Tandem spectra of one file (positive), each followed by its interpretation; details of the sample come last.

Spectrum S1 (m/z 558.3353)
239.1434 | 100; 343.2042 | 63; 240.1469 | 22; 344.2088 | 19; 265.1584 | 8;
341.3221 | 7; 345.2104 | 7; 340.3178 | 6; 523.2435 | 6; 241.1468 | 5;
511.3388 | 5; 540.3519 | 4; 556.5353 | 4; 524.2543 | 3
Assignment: Best ion formula, uncertain: C39H44NO2+. RT = 8.1 min.
Peak assignments: 239.1434 C17H19O+ | 265.1584 C19H21O+ | 343.2042 C25H27O+

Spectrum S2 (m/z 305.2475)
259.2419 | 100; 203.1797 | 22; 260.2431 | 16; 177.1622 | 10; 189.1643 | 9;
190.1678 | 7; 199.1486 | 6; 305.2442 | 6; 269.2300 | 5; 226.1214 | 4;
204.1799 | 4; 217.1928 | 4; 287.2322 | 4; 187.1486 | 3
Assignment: C20H33O2+; most likely C20H32O2 as [M+H]+. No structure assigned. This scan alone may not settle the call. RT = 8.2 min.
Structure candidates for C20H32O2 [M+H]+, most likely first: 8(14)-Abietenic acid, CC(C)C1C=C2CCC3C(C)(C(=O)O)CCCC3(C)C2CC1, p=0.16 | CCC1(C)C=C2CCC3C(C)(C(=O)O)CCCC3(C)C2CC1, p=0.04 | 8-Abietenic acid, CC(C)C1CCC2=C(CCC3C(C)(C(=O)O)CCCC23C)C1, p=0.04 | not listed, p=0.76
Peak assignments: 189.1643 C14H21+ | 203.1797 C15H23+ | 259.2419 C19H31+ (CH2O2 lost) | 305.2442 precursor

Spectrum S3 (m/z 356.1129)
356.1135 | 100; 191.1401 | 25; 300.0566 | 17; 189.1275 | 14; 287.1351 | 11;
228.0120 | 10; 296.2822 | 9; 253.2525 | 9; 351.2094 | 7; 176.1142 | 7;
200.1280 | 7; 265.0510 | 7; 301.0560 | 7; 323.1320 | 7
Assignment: Best ion formula, uncertain: C20H22NOS2+. This scan alone may not settle the call. RT = 7.5 min

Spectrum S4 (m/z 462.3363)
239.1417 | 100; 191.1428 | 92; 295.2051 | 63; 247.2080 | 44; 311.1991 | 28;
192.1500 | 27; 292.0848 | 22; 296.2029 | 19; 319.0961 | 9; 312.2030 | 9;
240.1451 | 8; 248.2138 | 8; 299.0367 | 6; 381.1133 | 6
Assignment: C31H44NO2+; most likely C31H40O2 as [M+NH4]+. No structure assigned. RT = 8.4 min.
Peak assignments: 191.1428 C13H19O+ | 192.1500 C13H20O+• | 239.1417 C17H19O+ | 295.2051 C21H27O+ | 311.1991 C21H27O2+

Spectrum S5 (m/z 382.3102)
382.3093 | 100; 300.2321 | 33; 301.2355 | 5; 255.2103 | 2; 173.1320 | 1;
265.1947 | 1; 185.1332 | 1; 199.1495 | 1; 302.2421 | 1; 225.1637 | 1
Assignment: Tentatively CC(C)c1ccc2c(c1)CCC1C(C)(C(=O)NC3CCCCC3)CCCC21C or a related isomer (C26H39NO, [M+H]+). Class: Prenol lipids. RT = 8.2 min.
Structure candidates for C26H39NO [M+H]+, most likely first: CC(C)c1ccc2c(c1)CCC1C(C)(C(=O)NC3CCCCC3)CCCC21C, p=0.42 | C=C1CC23CCC4C(C)(C(=O)NC5CCCCC5)CCCC4(C)C2=CCC1C3, p=0.17 | not listed, p=0.41
Peak assignments: 173.1320 C13H17+ | 255.2103 C19H27+ | 300.2321 C20H30NO+ (C6H10 lost) | 382.3093 precursor

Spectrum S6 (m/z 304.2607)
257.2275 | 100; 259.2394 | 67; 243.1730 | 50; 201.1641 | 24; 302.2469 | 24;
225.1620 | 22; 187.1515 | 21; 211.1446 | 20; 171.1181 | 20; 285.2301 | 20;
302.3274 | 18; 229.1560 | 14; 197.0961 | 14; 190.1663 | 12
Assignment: The ion is C18H35NNaO+. Another ion of the same compound would help confirm this. Much of the strong signal is not assigned to this ion. RT = 7.8 min

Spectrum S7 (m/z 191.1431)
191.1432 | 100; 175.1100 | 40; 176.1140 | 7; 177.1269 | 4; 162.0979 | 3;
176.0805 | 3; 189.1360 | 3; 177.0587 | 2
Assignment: The ion is C13H19O+. This scan alone may not settle the call. RT = 7.4 min

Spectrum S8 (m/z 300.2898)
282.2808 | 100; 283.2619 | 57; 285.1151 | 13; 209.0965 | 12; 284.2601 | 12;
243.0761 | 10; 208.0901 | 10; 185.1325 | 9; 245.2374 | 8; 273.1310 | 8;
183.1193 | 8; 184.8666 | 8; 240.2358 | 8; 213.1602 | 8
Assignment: The ion is C18H38NO2+. This scan alone may not settle the call. RT = 7.5 min

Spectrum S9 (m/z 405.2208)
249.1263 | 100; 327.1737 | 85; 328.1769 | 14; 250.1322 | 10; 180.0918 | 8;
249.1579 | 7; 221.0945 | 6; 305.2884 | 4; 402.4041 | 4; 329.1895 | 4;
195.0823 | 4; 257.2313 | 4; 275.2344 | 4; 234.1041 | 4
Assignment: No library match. Formula candidates: C22H33N2O3S+ (70% of fragment height). Mass differences fit C6H6 to 327.1737. RT = 7.8 min

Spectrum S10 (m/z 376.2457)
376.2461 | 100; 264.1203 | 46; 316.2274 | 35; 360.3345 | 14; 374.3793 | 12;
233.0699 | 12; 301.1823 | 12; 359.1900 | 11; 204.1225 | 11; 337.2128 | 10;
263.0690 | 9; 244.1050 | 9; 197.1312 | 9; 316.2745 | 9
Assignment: Best ion formula, uncertain: C20H35NNaO4+. This scan alone may not settle the call. RT = 7.5 min

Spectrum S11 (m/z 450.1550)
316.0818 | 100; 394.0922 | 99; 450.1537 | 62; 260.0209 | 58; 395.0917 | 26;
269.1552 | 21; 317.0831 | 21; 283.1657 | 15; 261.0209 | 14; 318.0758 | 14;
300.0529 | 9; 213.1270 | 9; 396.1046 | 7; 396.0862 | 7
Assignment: Best ion formula, uncertain: C26H28NO2S2+. RT = 7.6 min.
Peak assignments: 213.1270 C15H17O+ | 316.0818 C17H18NOS2+ | 394.0922 C22H20NO2S2+ (C4H8 lost) | 450.1537 precursor

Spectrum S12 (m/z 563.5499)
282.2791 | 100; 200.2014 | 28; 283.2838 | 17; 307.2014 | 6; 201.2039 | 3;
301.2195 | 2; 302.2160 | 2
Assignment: Best ion formula, uncertain: C36H71N2O2+. This scan alone may not settle the call. RT = 7.8 min.
Peak assignments: 200.2014 C12H26NO+ | 282.2791 C18H36NO+

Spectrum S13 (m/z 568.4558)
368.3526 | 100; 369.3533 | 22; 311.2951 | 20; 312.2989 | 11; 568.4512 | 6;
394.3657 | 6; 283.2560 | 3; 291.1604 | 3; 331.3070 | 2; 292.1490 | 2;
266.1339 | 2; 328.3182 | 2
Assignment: C33H62NO6+; most likely C33H61NO6 as [M+H]+. No structure assigned. RT = 8.2 min.
Structure candidates for C33H61NO6 [M+H]+, most likely first: CCCCCCCCCCCCCCCCCC(=O)OCCN1C(C)(C)CC(OC(=O)CCC(=O)O)CC1(C)C (in silico), p=0.21 | not listed, p=0.79
Peak assignments: 311.2951 C20H39O2+ | 368.3526 C23H46NO2+ | 394.3657 C25H48NO2+ | 568.4512 precursor

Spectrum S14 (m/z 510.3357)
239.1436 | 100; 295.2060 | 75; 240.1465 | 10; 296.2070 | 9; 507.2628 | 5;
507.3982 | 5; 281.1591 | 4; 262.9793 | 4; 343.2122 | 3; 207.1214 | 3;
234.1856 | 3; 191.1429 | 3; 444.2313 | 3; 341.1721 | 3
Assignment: C35H44NO2+; most likely C35H40O2 as [M+NH4]+. No structure assigned. This scan alone may not settle the call. RT = 8.1 min.
Peak assignments: 239.1436 C17H19O+ | 295.2060 C21H27O+

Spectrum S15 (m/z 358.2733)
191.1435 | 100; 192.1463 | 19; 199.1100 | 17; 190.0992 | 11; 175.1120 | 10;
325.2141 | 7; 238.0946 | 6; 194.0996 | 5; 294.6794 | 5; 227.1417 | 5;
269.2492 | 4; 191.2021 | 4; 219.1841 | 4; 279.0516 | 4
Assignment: C23H36NO2+; most likely C23H32O2 as [M+NH4]+. No structure assigned. Class: Benzene and substituted derivatives. RT = 7.4 min.
Structure candidates for C23H32O2 [M+NH4]+, most likely first: CC(C)(C)c1cc(C(C)(C)c2ccc(O)c(C(C)(C)C)c2)ccc1O, p=0.09 | Cc1cc(O)c(C(C)C)cc1C(C)(C)c1cc(C(C)C)c(O)cc1C, p=0.04 | not listed, p=0.87
Peak assignments: 175.1120 C12H15O+ | 190.0992 C12H14O2+• | 191.1435 C13H19O+

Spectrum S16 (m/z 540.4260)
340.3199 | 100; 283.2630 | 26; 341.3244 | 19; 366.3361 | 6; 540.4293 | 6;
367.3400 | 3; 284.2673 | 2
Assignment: C31H58NO6+; most likely C31H57NO6 as [M+H]+. No structure assigned. Class: Fatty Acyls. RT = 7.5 min.
Structure candidates for C31H57NO6 [M+H]+, most likely first: CCCCCCCCCCCCCCCC(=O)OCCN1C(C)(C)CC(OC(=O)CCC(=O)O)CC1(C)C (in silico), p=0.23 | not listed, p=0.77
Peak assignments: 283.2630 C18H35O2+ | 340.3199 C21H42NO2+ | 366.3361 C23H44NO2+ | 540.4293 precursor

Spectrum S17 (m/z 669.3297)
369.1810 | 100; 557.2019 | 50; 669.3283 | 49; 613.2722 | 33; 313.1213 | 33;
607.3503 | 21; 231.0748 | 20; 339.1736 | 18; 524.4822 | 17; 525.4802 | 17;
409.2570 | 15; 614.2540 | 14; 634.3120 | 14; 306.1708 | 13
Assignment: Best ion formula, uncertain: C34H55O9P2+. Another ion of the same compound would help confirm this. RT = 8.3 min

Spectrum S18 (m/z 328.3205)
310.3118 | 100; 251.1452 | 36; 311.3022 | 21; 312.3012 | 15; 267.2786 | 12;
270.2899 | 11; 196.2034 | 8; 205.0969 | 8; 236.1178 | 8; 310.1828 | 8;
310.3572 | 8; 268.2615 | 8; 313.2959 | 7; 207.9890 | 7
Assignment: The ion is C20H42NO2+. RT = 8.2 min

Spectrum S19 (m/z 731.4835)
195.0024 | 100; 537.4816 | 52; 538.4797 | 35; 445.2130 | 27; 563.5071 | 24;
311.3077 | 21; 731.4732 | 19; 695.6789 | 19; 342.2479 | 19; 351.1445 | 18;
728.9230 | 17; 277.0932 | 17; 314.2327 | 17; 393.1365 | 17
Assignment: Best ion formula, uncertain: C37H73NaO10P+. This scan alone may not settle the call. RT = 7.9 min

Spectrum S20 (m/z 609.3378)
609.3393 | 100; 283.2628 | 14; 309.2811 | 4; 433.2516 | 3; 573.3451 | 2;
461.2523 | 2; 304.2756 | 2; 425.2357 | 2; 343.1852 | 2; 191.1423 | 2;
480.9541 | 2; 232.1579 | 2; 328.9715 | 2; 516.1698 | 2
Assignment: Best ion formula, uncertain: C34H50NaO8+. Another ion of the same compound would help confirm this. RT = 7.5 min

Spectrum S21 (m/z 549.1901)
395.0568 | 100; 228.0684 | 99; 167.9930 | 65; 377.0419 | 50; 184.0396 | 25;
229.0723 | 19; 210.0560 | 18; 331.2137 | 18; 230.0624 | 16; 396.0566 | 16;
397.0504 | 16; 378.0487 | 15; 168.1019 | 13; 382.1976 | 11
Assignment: Best ion formula, uncertain: C27H37N2O4S3+. RT = 8.4 min.
Peak assignments: 167.9930 C7H6NS2+ | 168.1019 C9H14NO2+ | 184.0396 C11H6NO2+ | 228.0684 C10H14NO3S+ | 230.0624 C13H12NOS+ | 395.0568 C17H19N2O3S3+

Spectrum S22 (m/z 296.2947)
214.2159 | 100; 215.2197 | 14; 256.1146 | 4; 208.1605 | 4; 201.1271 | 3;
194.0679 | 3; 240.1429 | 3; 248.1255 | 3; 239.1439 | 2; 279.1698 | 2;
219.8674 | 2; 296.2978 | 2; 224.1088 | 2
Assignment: The ion is C19H38NO+. This scan alone may not settle the call. RT = 8.2 min.
Structure candidates for C19H37NO [M+H]+, most likely first: CCCCCCCCCCCCC(=O)NC1CCCCC1 (in silico), p=0.14 | not listed, p=0.86
Peak assignments: 214.2159 C13H28NO+ (C6H10 lost) | 296.2978 precursor

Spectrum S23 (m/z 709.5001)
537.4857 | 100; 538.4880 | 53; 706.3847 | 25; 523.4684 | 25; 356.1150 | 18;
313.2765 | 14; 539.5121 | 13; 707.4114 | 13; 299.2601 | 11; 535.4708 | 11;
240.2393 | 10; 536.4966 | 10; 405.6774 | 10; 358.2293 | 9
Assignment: C37H74O10P+; most likely C37H73O10P as [M+H]+. No structure assigned. Class: Glycerophospholipids. RT = 7.7 min.
Peak assignments: 535.4708 C34H63O4+ | 537.4857 C34H65O4+

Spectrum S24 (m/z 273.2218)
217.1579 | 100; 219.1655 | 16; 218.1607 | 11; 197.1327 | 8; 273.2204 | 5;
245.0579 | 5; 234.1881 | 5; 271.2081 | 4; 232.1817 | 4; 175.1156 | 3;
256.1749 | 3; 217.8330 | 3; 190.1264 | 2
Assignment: C19H29O+; most likely C19H28O as [M+H]+. No structure assigned. This scan alone may not settle the call. RT = 7.6 min.
Peak assignments: 217.1579 C15H21O+ (C4H8 lost) | 273.2204 precursor

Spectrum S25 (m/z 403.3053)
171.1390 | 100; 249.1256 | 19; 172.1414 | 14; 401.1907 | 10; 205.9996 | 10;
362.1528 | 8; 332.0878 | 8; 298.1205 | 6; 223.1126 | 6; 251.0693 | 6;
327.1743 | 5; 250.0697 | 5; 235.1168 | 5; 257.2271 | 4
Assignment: Best ion formula, uncertain: C22H43O6+. This scan alone may not settle the call. RT = 8.2 min

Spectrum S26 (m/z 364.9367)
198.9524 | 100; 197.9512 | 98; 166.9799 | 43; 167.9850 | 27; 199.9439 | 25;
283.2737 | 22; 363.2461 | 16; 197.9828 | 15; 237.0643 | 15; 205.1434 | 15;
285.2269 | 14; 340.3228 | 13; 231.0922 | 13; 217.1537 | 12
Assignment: Likely inorganic or metal-containing ion. This scan alone may not settle the call. RT = 7.6 min

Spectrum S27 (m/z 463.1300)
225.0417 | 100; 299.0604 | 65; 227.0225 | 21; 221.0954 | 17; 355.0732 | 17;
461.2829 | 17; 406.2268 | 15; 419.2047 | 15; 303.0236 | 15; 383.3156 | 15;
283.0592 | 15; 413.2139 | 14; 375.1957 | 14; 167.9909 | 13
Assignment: Best ion formula, uncertain: C23H22F3N2O3S+. RT = 7.8 min.
Peak assignments: 299.0604 C16H13NO3S+• | 303.0236 C14H8FN2O3S+ | 355.0732 C16H14F3N2O2S+

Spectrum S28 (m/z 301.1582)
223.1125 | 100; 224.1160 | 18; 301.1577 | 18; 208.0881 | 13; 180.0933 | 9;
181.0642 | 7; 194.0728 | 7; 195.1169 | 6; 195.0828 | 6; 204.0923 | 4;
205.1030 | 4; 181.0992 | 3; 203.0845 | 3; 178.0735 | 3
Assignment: C22H21O+; most likely C22H20O as [M+H]+. No structure assigned. RT = 8.1 min.
Peak assignments: 181.0642 C13H9O+ | 195.1169 C15H15+ | 208.0881 C15H12O+• | 223.1125 C16H15O+ (C6H6 lost) | 301.1577 precursor

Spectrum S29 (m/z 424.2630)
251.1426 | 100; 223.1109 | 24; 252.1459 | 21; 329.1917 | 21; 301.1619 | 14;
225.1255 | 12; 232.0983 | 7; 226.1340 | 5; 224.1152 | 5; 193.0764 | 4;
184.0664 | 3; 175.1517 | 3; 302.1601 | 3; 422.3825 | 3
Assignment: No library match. Formula candidates: C22H38N3O3S+ (87% of fragment height). RT = 8.1 min

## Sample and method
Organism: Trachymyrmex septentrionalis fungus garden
Acquired on: maXis
Extract: dichloromethane/methanol
Material: fungus garden
Method: C18 reversed phase, ESI, maXis Q-TOF
Study: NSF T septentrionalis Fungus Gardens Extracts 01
